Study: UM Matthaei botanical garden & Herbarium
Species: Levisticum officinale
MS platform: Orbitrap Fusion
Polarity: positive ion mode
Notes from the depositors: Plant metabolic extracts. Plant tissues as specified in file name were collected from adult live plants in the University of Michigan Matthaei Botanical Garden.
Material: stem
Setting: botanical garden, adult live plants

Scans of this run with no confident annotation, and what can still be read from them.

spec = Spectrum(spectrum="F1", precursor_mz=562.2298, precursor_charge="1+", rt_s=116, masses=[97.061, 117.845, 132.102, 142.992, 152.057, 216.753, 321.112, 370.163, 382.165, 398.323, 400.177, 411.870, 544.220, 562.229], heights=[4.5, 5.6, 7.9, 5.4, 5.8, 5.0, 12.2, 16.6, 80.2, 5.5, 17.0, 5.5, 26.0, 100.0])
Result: C28H36NO11+; most likely C28H35NO11 as [M+H]+. No structure assigned. Estimated probability 0.86.
Peak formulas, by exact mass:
- 132.102: C6H14NO2+
- 321.112: C20H17O4+
- 382.165: C22H24NO5+
- 400.177: C22H26NO6+
- 544.220: C28H34NO10+ (H2O lost)
- 562.229: C28H36NO11+ precursor

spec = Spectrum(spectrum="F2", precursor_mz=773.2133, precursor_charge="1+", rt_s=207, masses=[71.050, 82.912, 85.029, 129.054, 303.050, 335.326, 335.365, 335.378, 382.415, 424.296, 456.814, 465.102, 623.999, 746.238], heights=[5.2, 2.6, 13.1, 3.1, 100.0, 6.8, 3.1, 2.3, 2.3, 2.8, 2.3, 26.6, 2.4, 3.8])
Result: C33H41O21+; most likely C33H40O21 as [M+H]+. No structure assigned. Likely class: Flavonoids. Estimated probability 0.98.
Chance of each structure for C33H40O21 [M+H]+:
- CC1OC(OC2C(Oc3c(-c4ccc(O)c(O)c4)oc4cc(OC5OC(CO)C(O)C(O)C5O)cc(O)c4c3=O)OC(CO)C(O)C2O)C(O)C(O)C1O: 0.08
- CC1OC(OCC2OC(Oc3c(-c4ccc(O)cc4)oc4cc(O)c(OC5OC(CO)C(O)C(O)C5O)c(O)c4c3=O)C(O)C(O)C2O)C(O)C(O)C1O: 0.04
- CC1OC(OCC2OC(Oc3cc(O)c4c(=O)c(OC5OC(CO)C(O)C(O)C5O)c(-c5ccc(O)c(O)c5)oc4c3)C(O)C(O)C2O)C(O)C(O)C1O: 0.03
- none of these: 0.85
Peak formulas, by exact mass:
- 71.050: C4H7O+
- 85.029: C4H5O2+
- 303.050: C15H11O7+
- 465.102: C21H21O12+

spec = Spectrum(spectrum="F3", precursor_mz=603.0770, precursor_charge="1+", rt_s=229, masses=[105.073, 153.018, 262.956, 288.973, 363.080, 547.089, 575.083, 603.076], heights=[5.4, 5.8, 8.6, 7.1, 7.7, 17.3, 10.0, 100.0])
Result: Best ion formula, uncertain: C30H19O14+. A better scan would help confirm this. Estimated probability 0.77.
Chance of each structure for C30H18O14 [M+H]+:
- O=C1c2c(O)cc(O)cc2OC2(c3ccc(O)c(O)c3)Oc3cc(-c4oc5cc(O)cc(O)c5c(=O)c4O)ccc3OC12O: 0.12
- O=C1c2c(O)cc(O)cc2OC2(c3ccc(O)c(O)c3)Oc3ccc(-c4oc5cc(O)cc(O)c5c(=O)c4O)cc3OC12O: 0.08
- O=C1C(=O)C(c2ccc3c(c2)OC2(O)C(=O)c4c(O)cc(O)cc4OC2(c2ccc(O)c(O)c2)O3)Oc2cc(O)cc(O)c21: 0.06
- O=C1c2c(O)cc(O)cc2OC2(c3ccc(O)c(O)c3)OC12c1c(O)cc(O)c2c(=O)c(O)c(-c3ccc(O)c(O)c3)oc12: 0.03
- none of these: 0.71
Peak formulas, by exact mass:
- 153.018: C7H5O4+
- 547.089: C28H19O12+ (C2O2 lost)
- 575.083: C29H19O13+ (CO lost)
- 603.076: C30H19O14+ precursor

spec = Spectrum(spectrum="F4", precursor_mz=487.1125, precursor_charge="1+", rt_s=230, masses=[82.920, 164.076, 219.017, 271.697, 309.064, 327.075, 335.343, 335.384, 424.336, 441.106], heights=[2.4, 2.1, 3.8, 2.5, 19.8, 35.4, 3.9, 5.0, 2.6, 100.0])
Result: Likely metal adduct ion. Estimated probability 0.55.

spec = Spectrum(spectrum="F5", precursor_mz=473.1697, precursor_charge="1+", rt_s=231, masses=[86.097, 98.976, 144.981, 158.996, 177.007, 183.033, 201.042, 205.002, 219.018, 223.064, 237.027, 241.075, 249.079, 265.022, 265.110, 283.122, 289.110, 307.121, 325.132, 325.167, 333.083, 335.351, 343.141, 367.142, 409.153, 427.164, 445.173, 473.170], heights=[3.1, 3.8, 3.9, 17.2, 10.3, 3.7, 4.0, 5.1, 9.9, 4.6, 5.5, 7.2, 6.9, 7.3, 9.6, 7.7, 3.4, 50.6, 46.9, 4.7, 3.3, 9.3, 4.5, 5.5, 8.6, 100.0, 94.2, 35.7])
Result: Likely metal adduct ion. Estimated probability 0.50.

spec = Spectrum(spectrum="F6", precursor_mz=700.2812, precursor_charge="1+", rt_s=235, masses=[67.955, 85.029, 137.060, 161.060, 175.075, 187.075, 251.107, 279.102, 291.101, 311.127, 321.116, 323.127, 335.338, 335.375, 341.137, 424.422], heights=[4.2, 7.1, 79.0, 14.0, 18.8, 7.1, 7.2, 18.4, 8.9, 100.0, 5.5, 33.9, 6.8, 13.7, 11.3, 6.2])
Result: [M+NH4]+ of C32H42O16; a weak lead is COc1cc(C2Oc3c(OC)cc(C=CCOC4OC(CO)C(O)C(O)C4O)cc3C2CO)ccc1OC1OC(CO)C(O)C(O)C1O or something close to it. Likely class: 2-arylbenzofuran flavonoids. Estimated probability 0.53.
Peak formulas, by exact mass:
- 85.029: C4H5O2+
- 137.060: C8H9O2+
- 161.060: C10H9O2+
- 175.075: C11H11O2+
- 187.075: C12H11O2+
- 251.107: C17H15O2+
- 279.102: C18H15O3+
- 291.101: C19H15O3+
- 311.127: C19H19O4+
- 323.127: C20H19O4+
- 341.137: C20H21O5+

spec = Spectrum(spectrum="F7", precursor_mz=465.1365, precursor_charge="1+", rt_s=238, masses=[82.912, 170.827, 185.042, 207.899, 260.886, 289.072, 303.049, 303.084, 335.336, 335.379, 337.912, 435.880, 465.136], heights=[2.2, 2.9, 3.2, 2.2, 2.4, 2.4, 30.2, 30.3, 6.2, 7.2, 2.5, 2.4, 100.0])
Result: Best ion formula, uncertain: C20H26NaO11+. Estimated probability 0.78.
Chance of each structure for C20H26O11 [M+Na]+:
- COc1cc(C2OCC3C(=O)OCC32)cc(OC)c1OC1OC(CO)C(O)C(O)C1O: 0.11
- none of these: 0.89
Peak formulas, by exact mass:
- 185.042: C6H10NaO5+
- 289.072: C15H13O6+
- 303.049: C13H12NaO7+
- 303.084: C14H16NaO6+
- 465.136: C20H26NaO11+ precursor

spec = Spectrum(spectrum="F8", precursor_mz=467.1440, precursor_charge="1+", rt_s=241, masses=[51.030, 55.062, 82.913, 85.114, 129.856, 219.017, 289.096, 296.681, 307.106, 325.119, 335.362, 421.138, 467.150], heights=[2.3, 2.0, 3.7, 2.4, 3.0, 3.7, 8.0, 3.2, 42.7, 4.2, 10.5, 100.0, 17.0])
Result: Likely metal adduct ion. Estimated probability 0.72.
